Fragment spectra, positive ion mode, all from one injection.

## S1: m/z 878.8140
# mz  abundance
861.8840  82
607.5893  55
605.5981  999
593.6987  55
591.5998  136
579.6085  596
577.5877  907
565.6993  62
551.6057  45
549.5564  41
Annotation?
Best ion formula, uncertain: C55H108NO6+. A better scan would help confirm this. Retention time: 1744 s.

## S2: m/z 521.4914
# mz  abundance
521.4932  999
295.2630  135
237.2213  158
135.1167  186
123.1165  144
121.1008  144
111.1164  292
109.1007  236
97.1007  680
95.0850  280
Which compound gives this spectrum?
Tentative formulas, best first: C34H65O3+ (score 0.88, explains 94%). Under C34H65O3+: main product ions: 295.2630 C19H35O2+, 237.2213 C16H29O+, 135.1167 C10H15+, 123.1165 C9H15+, 121.1008 C9H13+, 111.1164 C8H15+, 109.1007 C8H13+, 97.1007 C7H13+, 95.0850 C7H11+. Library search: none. Retention time: 1744 s.

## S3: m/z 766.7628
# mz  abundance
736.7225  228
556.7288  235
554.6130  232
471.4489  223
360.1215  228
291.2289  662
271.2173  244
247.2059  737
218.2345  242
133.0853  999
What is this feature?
Best ion formula, uncertain: C49H100NO4+. Retention time: 1746 s.

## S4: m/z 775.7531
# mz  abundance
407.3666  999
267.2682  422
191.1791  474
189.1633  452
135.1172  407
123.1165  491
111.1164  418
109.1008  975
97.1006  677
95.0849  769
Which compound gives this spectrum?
Low-mass fragments fit 135.1172 C10H15+, 123.1165 C9H15+, 111.1164 C8H15+, 109.1008 C8H13+, 97.1006 C7H13+, 95.0849 C7H11+. Formula: undetermined. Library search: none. Retention time: 1747 s.

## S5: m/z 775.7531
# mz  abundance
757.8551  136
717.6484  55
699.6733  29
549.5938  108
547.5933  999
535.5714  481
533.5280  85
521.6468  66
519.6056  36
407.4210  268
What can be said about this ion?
Best ion formula, uncertain: C51H99O4+. This ion alone may not settle the call. Some main peaks are unassigned, so the spectrum may be mixed. Retention time: 1748 s.

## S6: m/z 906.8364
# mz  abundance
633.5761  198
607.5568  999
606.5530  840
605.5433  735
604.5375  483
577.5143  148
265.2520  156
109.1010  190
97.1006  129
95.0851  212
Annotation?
Ion formula C57H110NO6+; adduct and structure open. The selected precursor is its M+2 isotope peak. Retention time: 1748 s.

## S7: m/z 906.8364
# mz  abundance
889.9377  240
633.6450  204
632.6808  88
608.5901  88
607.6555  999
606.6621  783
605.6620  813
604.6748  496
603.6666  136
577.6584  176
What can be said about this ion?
Best ion formula, uncertain: C57H110NO6+. The selected precursor is its M+2 isotope peak. Retention time: 1749 s.

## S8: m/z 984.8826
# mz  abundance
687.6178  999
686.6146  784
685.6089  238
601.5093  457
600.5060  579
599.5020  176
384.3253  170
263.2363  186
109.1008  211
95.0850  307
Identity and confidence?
Best ion formula, uncertain: C63H116NO6+. The selected precursor is its M+2 isotope peak. Retention time: 1749 s.

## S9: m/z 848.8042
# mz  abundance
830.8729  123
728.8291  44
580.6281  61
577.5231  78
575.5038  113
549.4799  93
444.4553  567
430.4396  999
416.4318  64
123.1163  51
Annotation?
Best ion formula, uncertain: C54H106NO5+. Estimated probability 0.77. Retention time: 1750 s.
Peaks: m/z 444.4553 C31H58N+; m/z 430.4396 C30H56N+; m/z 123.1163 C9H15+

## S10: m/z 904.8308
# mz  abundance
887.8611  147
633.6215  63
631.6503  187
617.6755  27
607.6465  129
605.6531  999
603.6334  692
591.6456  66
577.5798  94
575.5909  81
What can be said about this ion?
Best ion formula, uncertain: C57H110NO6+. Retention time: 1751 s.

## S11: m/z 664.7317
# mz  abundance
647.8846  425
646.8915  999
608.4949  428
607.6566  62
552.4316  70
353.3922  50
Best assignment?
Likely inorganic or metal-containing ion. Estimated probability 0.80. Retention time: 1751 s.

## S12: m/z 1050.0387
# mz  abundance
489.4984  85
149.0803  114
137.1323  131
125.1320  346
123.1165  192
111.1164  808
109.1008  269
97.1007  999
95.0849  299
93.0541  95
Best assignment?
Low-mass fragments fit 137.1323 C10H17+, 125.1320 C9H17+, 123.1165 C9H15+, 111.1164 C8H15+, 109.1008 C8H13+, 97.1007 C7H13+, 95.0849 C7H11+, 93.0541 C3H9O3+. Formula: undetermined. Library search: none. Retention time: 1751 s.

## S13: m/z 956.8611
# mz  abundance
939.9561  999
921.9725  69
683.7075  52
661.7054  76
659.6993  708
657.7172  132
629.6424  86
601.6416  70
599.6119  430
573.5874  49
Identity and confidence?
Best ion formula, uncertain: C61H114NO6+. Retention time: 1752 s.

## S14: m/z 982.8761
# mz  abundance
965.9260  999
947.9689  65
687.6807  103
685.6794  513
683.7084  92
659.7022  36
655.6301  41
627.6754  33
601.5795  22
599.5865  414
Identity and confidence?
Ion formula C63H116NO6+; adduct and structure open. A better scan would help confirm this. Retention time: 1754 s.

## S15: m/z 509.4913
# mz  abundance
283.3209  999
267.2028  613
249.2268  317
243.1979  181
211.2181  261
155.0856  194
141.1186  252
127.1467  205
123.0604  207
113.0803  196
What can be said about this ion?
Best ion formula, uncertain: C33H65O3+. A better scan would help confirm this. Some main peaks are unassigned, so the spectrum may be mixed. Retention time: 1755 s.

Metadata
Source given for the study: soil microbial community
Instrument: LTQ Orbitrap Velos Pro
Time: 10 min after wet-up
Material: arid grassland soil
Method: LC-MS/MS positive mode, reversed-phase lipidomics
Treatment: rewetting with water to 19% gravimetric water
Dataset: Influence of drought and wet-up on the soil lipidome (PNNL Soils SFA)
Tags: soil lipidomics, drought, wet-up
